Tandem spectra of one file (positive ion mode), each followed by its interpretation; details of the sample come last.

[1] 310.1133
69.0338 20 C4H5O+
70.0655 14 C4H8N+
72.0811 20 C4H10N+
81.0337 42 C5H5O+
84.0446 22 C4H6NO+
84.0809 81 C5H10N+
85.0285 20 C4H5O2+
88.0394 29 C3H6NO2+
97.0285 33 C5H5O2+
104.0529 29
110.0602 18 C6H8NO+
110.0714 23
111.0443 15 C6H7O2+ loss of C5H13NO7
118.0863 14 C5H12NO2+ loss of C6H8O7
121.0286 33 C7H5O2+ loss of C4H15NO7
127.0392 26 C6H7O3+ loss of C5H13NO6
128.0709 40 C6H10NO2+ loss of C5H10O7
130.0501 33 C5H8NO3+ loss of C6H12O6
130.0866 33 C6H12NO2+ loss of C5H8O7
133.0321 49
148.0607 35 C5H10NO4+ loss of C6H10O5
150.0589 37
167.0340 25 C8H7O4+ loss of C3H13NO5
175.0019 57
208.0608 19 C10H10NO4+ loss of CH10O5
212.8522 25
225.1234 34
226.0711 55 C10H12NO5+ loss of CH8O4
228.0689 19
230.0847 23
246.0971 16 C10H16NO6+ loss of CH2O2 + H2O
273.1447 22
274.0922 69 C11H16NO7+ loss of 2 H2O
276.0902 100
292.1029 82 C11H18NO8+ loss of H2O
294.1007 49
-> Composition C11H20NO9+; not identified further. (p = 0.93). Observed at 0.3 min.

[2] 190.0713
55.0547 8 C4H7+ loss of C3H5NO5
72.0811 19 C4H10N+ loss of C3H2O5
73.0650 2
82.0653 3
83.0493 3
84.0445 28 C4H6NO+ loss of C3H6O4
84.0809 10 C5H10N+ loss of C2H2O5
90.0550 4
90.0914 5 C4H12NO+ loss of C3O4
98.0965 3
100.0758 6 C5H10NO+ loss of C2H2O4
101.0598 20 C5H9O2+ loss of C2H3NO3
102.0551 17 C4H8NO2+ loss of C3H4O3
112.0759 9 C6H10NO+ loss of CH2O4
118.0864 10 C5H12NO2+ loss of C2O3
126.0916 17
126.1280 3
128.0709 2
129.1025 3
130.0502 100 C5H8NO3+ (piece *CC(NC(C)=O)C(=O)O)
130.0865 8
131.0535 6
143.1183 3
144.0658 3
144.1022 19
144.1385 5
148.0607 15 C5H10NO4+ loss of C2H2O
154.0866 3
154.1228 12
172.0607 5 C7H10NO4+ loss of H2O
172.0970 6
172.1333 12
-> [M+H]+ of C7H11NO5, probably N-acetyl-dl-glutamic acid, CC(=O)NC(CCC(=O)O)C(=O)O. (p = 0.86). Observed at 0.4 min.
Candidates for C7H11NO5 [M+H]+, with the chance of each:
N-acetyl-dl-glutamic acid, CC(=O)NC(CCC(=O)O)C(=O)O (86%)
not listed (14%)

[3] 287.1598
55.0548 15 C4H7+
70.0655 41 C4H8N+
72.0811 99 C4H10N+
81.0337 12 C5H5O+
84.0809 37 C5H10N+
100.0757 15 C5H10NO+ loss of C8H13NO4
101.0598 30 C5H9O2+ loss of C8H14N2O3
107.0731 16 C7H9N+•
112.0759 58 C6H10NO+ loss of C7H13NO4
116.0708 39 C5H10NO2+ loss of C8H13NO3
126.0917 27 C7H12NO+ loss of C6H11NO4
128.0709 24 C6H10NO2+ loss of C7H13NO3
130.0866 82 C6H12NO2+ loss of C7H11NO3
140.0710 33 C7H10NO2+ loss of C6H13NO3
142.0866 17 C7H12NO2+ loss of C6H11NO3
144.1022 45 C7H14NO2+ loss of C6H9NO3
154.0865 41 C8H12NO2+ loss of C5H11NO3
156.0656 10 C7H10NO3+ loss of C6H13NO2
158.0813 20 C7H12NO3+ loss of C6H11NO2
160.0970 11 C7H14NO3+ loss of C6H9NO2
171.1494 54 C9H19N2O+ loss of C4H4O4
174.0765 11 C7H12NO4+ loss of C6H11NO
181.0974 10 C9H13N2O2+ loss of C4H10O3
196.1085 24
197.0923 15 C9H13N2O3+ loss of C4H10O2
199.1447 22 C10H19N2O2+ loss of C3H4O3
200.1033 20
211.1080 28 C10H15N2O3+ loss of C3H8O2
229.1009 13
241.1184 28 C11H17N2O4+ loss of C2H6O
244.0969 34
268.1297 11
269.1132 30
269.1492 23 C13H21N2O4+ loss of H2O
270.0760 23
287.1604 100 precursor
-> C13H23N2O5+; most likely C13H22N2O5 as [M+H]+. No structure assigned. Likely class: Carboxylic acids and derivatives. (p = 0.76). Observed at 0.5 min.

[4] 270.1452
55.0547 4
70.0655 13 C4H8N+
72.0812 3
81.0337 5 C5H5O+ loss of C7H15N3O3
82.0653 12 C5H8N+ loss of C7H12N2O4
84.0809 19 C5H10N+ loss of C7H10N2O4
96.0445 12 C5H6NO+ loss of C7H14N2O3
99.0442 4
100.0758 13 C5H10NO+ loss of C7H10N2O3
101.0598 11 C5H9O2+ loss of C7H11N3O2
110.0604 5 C6H8NO+ loss of C6H12N2O3
112.0758 4
116.0708 6 C5H10NO2+ loss of C7H10N2O2
117.0549 4 C5H9O3+ loss of C7H11N3O
121.0650 15 C8H9O+ loss of C4H11N3O3
126.0553 5 C6H8NO2+ loss of C6H12N2O2
126.0915 4
127.0392 100 C6H7O3+ loss of C6H13N3O
127.0869 12 C6H11N2O+ loss of C6H9NO3
137.0462 5
152.0709 7 C8H10NO2+ loss of C4H10N2O2
153.0408 9
153.1025 6 C8H13N2O+ loss of C4H7NO3
155.0815 4
170.0813 4
181.1339 9 C10H17N2O+ loss of C2H3NO3
196.0973 31 C10H14NO3+ loss of C2H6N2O
209.1288 9 C11H17N2O2+ loss of CH3NO2
211.1075 4
227.1391 6 C11H19N2O3+ loss of HNCO
239.1504 4
252.1231 19
253.1171 6
253.1546 9
254.1135 4 C11H16N3O4+ loss of CH4
270.1448 75 precursor
-> C12H20N3O4+; most likely C12H19N3O4 as [M+H]+. No structure assigned. (p = 0.76). Observed at 0.5 min.

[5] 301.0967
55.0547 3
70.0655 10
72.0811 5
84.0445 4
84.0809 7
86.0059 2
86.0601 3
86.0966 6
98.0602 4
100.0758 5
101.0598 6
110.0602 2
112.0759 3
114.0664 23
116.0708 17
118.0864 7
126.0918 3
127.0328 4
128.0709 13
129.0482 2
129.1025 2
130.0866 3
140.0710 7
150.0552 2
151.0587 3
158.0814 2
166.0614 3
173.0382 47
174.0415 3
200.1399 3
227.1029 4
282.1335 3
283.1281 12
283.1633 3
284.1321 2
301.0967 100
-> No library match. Tentative formulas, best first: C11H17N4O4S+ 0.30. Fragments with one fitting formula: 140.0710 C7H10NO2+, 130.0866 C6H12NO2+, 128.0709 C6H10NO2+, 126.0918 C7H12NO+, 118.0864 C5H12NO2+, 116.0708 C5H10NO2+, 114.0664 C4H8N3O+, 112.0759 C6H10NO+, 110.0602 C6H8NO+, 101.0598 C5H9O2+, 100.0758 C5H10NO+, 98.0602 C5H8NO+, 86.0966 C5H12N+, 86.0601 C4H8NO+, 84.0809 C5H10N+, 84.0445 C4H6NO+, 72.0811 C4H10N+, 70.0655 C4H8N+, 55.0547 C4H7+. Commonly read as 70.0655 (proline immonium), though other structures fit. Observed at 0.5 min.

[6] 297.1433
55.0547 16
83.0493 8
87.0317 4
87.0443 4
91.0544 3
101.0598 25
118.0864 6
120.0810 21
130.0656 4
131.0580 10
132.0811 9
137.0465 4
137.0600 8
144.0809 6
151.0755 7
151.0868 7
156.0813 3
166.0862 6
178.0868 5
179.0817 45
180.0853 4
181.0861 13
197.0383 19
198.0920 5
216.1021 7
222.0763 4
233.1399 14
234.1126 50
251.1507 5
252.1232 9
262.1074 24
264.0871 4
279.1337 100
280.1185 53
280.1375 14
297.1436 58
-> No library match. No confident formula. Neutral losses: H2O to 279.1337, H2O + NH3 to 262.1074. Fragments with one fitting formula: 151.0868 C8H11N2O+, 144.0809 C10H10N+, 132.0811 C9H10N+, 120.0810 C8H10N+, 118.0864 C5H12NO2+, 101.0598 C5H9O2+, 83.0493 C5H7O+, 55.0547 C4H7+. Commonly read as 120.0810 (phenylalanine immonium), though other structures fit. Observed at 0.8 min.

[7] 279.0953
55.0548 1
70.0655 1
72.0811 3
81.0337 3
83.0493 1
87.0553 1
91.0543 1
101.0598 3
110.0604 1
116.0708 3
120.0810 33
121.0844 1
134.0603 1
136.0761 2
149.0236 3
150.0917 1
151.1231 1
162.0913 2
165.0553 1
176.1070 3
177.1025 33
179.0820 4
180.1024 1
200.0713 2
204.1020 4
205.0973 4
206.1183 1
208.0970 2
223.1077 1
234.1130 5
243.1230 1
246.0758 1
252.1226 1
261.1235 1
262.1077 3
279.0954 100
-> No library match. No confident formula. Fragments with one fitting formula: 136.0761 C8H10NO+, 120.0810 C8H10N+, 116.0708 C5H10NO2+, 101.0598 C5H9O2+, 81.0337 C5H5O+, 72.0811 C4H10N+. Commonly read as 120.0810 (phenylalanine immonium), though other structures fit. Observed at 1.0 min.

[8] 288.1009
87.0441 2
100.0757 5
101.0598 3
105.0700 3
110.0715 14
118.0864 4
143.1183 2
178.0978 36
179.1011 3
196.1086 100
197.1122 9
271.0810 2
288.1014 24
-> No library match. Tentative formulas, best first: C11H18N3O4S+ 0.14. Fragments with one fitting formula: 110.0715 C5H8N3+. Observed at 1.0 min.

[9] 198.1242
69.0703 3 C5H9+ loss of C4H7N3O2
70.0655 2
74.0967 3 C4H12N+ loss of C5H4N2O2
85.0285 9 C4H5O2+ loss of C5H11N3
87.0441 4 C4H7O2+ loss of C5H9N3
93.0700 2
95.0493 7 C6H7O+ loss of C3H9N3O
95.0604 2 C5H7N2+ loss of C4H9NO2
95.0856 2 C7H11+ loss of C2H5N3O2
97.0649 2 C6H9O+ loss of C3H7N3O
99.0806 2 C6H11O+ loss of C3H5N3O
107.0857 2 C8H11+ loss of CH5N3O2
109.0650 3 C7H9O+ loss of C2H7N3O
111.0806 4 C7H11O+ loss of C2H5N3O
112.0870 3 C5H10N3+ loss of C4H6O2
123.0804 5 C8H11O+ loss of CH5N3O
125.0028 2
125.0600 3 C7H9O2+ loss of C2H7N3
127.0391 5
128.9510 7
135.0808 5
135.9457 3
136.0760 7 C8H10NO+ loss of CH6N2O
140.0472 3
145.0499 4
152.0820 5 C7H10N3O+ loss of C2H6O
153.0913 5
154.0865 15 C8H12NO2+ loss of CH4N2
158.9614 2
163.0755 2
163.0866 3 C9H11N2O+ loss of H2O + NH3
180.1134 54 C9H14N3O+ loss of H2O
181.0860 7
181.1167 5
182.0817 3
198.1242 100 precursor
-> Tentative composition C9H16N3O2+. The call may need more than this one scan. (p = 0.58). Observed at 1.1 min.

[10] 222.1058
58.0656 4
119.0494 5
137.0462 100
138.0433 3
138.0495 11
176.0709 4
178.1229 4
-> C10H13N4O2+; most likely C10H12N4O2 as [M+H]+. No structure assigned. Likely class: Imidazopyrimidines. The selected precursor is its M+1 isotope peak. (p = 0.86). Observed at 1.1 min.

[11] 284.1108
70.0655 5 C4H8N+
81.0336 5 C5H5O+
81.0702 4 C6H9+
83.0492 3 C5H7O+
84.0447 3 C4H6NO+
84.0809 3 C5H10N+
86.0967 4 C5H12N+ loss of C6H7NaO6
89.0599 7 C4H9O2+ loss of C7H10NNaO4
95.0857 3 C7H11+ loss of C4H8NNaO6
101.0598 4 C5H9O2+ loss of C6H10NNaO4
109.0653 3 C7H9O+ loss of C4H10NNaO5
111.0447 3 C6H7O2+ loss of C5H12NNaO4
114.0552 5 C5H8NO2+ loss of C6H11NaO4
116.0708 14 C5H10NO2+ loss of C6H9NaO4
123.0806 3 C8H11O+ loss of C3H8NNaO5
133.0862 3 C6H13O3+ loss of C5H6NNaO3
140.0683 29 C5H11NNaO2+ loss of C6H8O4
141.0553 3 C7H9O3+ loss of C4H10NNaO3
142.0502 14 C6H8NO3+ loss of C5H11NaO3
144.1025 3 C7H14NO2+ loss of C4H5NaO4
152.0710 3 C8H10NO2+ loss of C3H9NaO4
162.1122 3 C7H16NO3+ loss of C4H3NaO3
167.0319 3 C6H8NaO4+ loss of C5H11NO2
167.1181 7
169.0496 16 C8H9O4+ loss of C3H10NNaO2
170.0584 3
182.0792 13 C7H13NNaO3+ loss of C4H6O3
222.1107 20 C10H17NNaO3+ loss of CH2O3
222.1215 3
224.0906 3 C9H15NNaO4+ loss of C2H4O2
238.0716 4
239.1035 4
243.0854 3
266.1015 5 C11H17NNaO5+ loss of H2O
267.1572 15
284.1105 100 precursor
-> Tentative composition C11H19NNaO6+. (p = 0.73). Observed at 1.1 min.

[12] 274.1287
55.0547 9 C4H7+
72.0811 7 C4H10N+
83.0494 7 C5H7O+ loss of C7H13NO5
84.0810 13 C5H10N+ loss of C7H10O6
86.0966 7 C5H12N+ loss of C7H8O6
95.0858 8 C7H11+ loss of C5H9NO6
98.0599 7 C5H8NO+ loss of C7H12O5
100.0758 20 C5H10NO+ loss of C7H10O5
101.0598 25 C5H9O2+ loss of C7H11NO4
102.0551 7 C4H8NO2+ loss of C8H12O4
110.0601 7 C6H8NO+ loss of C6H12O5
111.0806 10 C7H11O+ loss of C5H9NO5
112.0395 44 C5H6NO2+ loss of C7H14O4
112.0759 87 C6H10NO+ loss of C6H10O5
116.0709 16 C5H10NO2+ loss of C7H10O4
117.0743 8
121.0648 7 C8H9O+ loss of C4H11NO5
123.0807 9 C8H11O+ loss of C4H9NO5
125.0597 7 C7H9O2+ loss of C5H11NO4
129.1026 13
137.0603 7 C8H9O2+ loss of C4H11NO4
138.0916 10 C8H12NO+ loss of C4H8O5
153.0550 7 C8H9O3+ loss of C4H11NO3
156.1020 18 C8H14NO2+ loss of C4H6O4
166.0865 12 C9H12NO2+ loss of C3H8O4
196.0972 13 C10H14NO3+ loss of C2H6O3
211.1079 75
212.0925 9 C10H14NO4+ loss of C2H6O2
212.1113 14
232.1183 9 C10H18NO5+ loss of C2H2O
239.1026 12
239.1283 8
239.1641 7
256.1180 35 C12H18NO5+ loss of H2O
257.1133 32
274.1287 100 precursor
-> Tentative composition C12H20NO6+. (p = 0.70). Observed at 1.2 min.

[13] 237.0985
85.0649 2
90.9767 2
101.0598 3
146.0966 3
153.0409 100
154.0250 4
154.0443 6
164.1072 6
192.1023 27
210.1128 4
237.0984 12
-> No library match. Tentative formulas, best first: C10H13N4O3+ 0.21. Fragments with one fitting formula: 164.1072 C10H14NO+. Observed at 1.3 min.

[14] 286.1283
55.0547 13 C4H7+
70.0655 13 C4H8N+
81.0337 19 C5H5O+
84.0810 9 C5H10N+
86.0964 9 C5H12N+
87.0442 24 C4H7O2+ loss of C9H13NO4
94.0652 10 C6H8N+ loss of C7H12O6
95.0855 12 C7H11+ loss of C6H9NO6
100.0758 31 C5H10NO+ loss of C8H10O5
101.0599 69 C5H9O2+ loss of C8H11NO4
116.0707 35 C5H10NO2+ loss of C8H10O4
134.0964 14 C9H12N+ loss of C4H8O6
141.0660 11
146.0927 89
153.0911 9 C9H13O2+ loss of C4H7NO4
159.1129 57
162.0913 22 C10H12NO+ loss of C3H8O5
173.0922 24
176.1074 92 C11H14NO+ loss of C2H6O5
180.1022 32 C10H14NO2+ loss of C3H6O4
183.0765 13
192.1022 51 C11H14NO2+ loss of C2H6O4
204.1022 100 C12H14NO2+ loss of CH6O4
205.1064 16
208.8834 25
210.1129 24 C11H16NO3+ loss of C2H4O3
222.1127 52 C12H16NO3+ loss of CH2O2 + H2O
226.8941 10
236.8782 16
240.1232 23 C12H18NO4+ loss of CH2O2
250.1075 10 C13H16NO4+ loss of 2 H2O
264.8727 20
268.1180 17 C13H18NO5+ loss of H2O
269.0555 16
282.8839 11
286.1287 14 precursor
-> C13H20NO6+; most likely C13H19NO6 as [M+H]+. No structure assigned. (p = 0.87). Observed at 1.3 min.

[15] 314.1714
55.0548 7 C4H7+
70.0655 7 C4H8N+
72.0811 14 C4H10N+
86.0966 4 C5H12N+
87.0442 14 C4H7O2+
90.0551 6 C3H8NO2+
91.8915 5
99.0918 7 C5H11N2+
100.0758 100 C5H10NO+
101.0597 24 C5H9O2+
101.0792 6
105.0337 10 C7H5O+
116.0708 14 C5H10NO2+ loss of C9H14N2O3
118.0864 39 C5H12NO2+ loss of C9H12N2O3
126.0915 6 C7H12NO+ loss of C7H12N2O4
127.0868 66 C6H11N2O+ loss of C8H13NO4
144.1021 20 C7H14NO2+ loss of C7H10N2O3
149.0599 60 C9H9O2+ loss of C5H15N3O3
155.0817 13 C7H11N2O2+ loss of C7H13NO3
192.1022 8 C11H14NO2+ loss of C3H10N2O3
193.1060 4
197.0924 94 C9H13N2O3+ loss of C5H11NO2
198.0962 8
208.0969 13 C11H14NO3+ loss of C3H10N2O2
209.1004 6
218.0813 10 C12H12NO3+ loss of C2H12N2O2
235.1082 8 C12H15N2O3+ loss of C2H9NO2
236.0919 36 C12H14NO4+ loss of C2H10N2O
237.0955 8
250.1082 6 C13H16NO4+ loss of CH8N2O
253.1185 6 C12H17N2O4+ loss of C2H7NO
260.0916 22
261.0950 11
278.1024 14
279.1062 6
314.1705 22 precursor
-> Tentative composition C14H24N3O5+. (p = 0.78). Observed at 1.6 min.

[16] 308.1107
55.0547 7 C4H7+
70.0655 23 C4H8N+
82.8906 4
83.0493 4 C5H7O+
84.0809 4 C5H10N+
91.8923 4
97.0649 5 C6H9O+
101.0599 14 C5H9O2+
114.0550 7 C5H8NO2+ loss of C8H11NaO4
135.0557 6
147.1854 4
184.1087 32
191.1185 4
193.8890 4
195.1133 6
208.0972 5 C11H14NO3+ loss of C2H5NaO3
209.1292 4
260.0894 9 C12H15NNaO4+ loss of CH4O2
308.1107 100 precursor
-> Tentative composition C13H19NNaO6+. Another ion of the same compound would help confirm this. (p = 0.75). Observed at 1.7 min.

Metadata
Organism or sample type: Homo sapiens
Acquired on: Q Exactive
Study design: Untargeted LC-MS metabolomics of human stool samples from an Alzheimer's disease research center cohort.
Sample metadata: material: stool
Study: U19 Stanford ADRC Samples
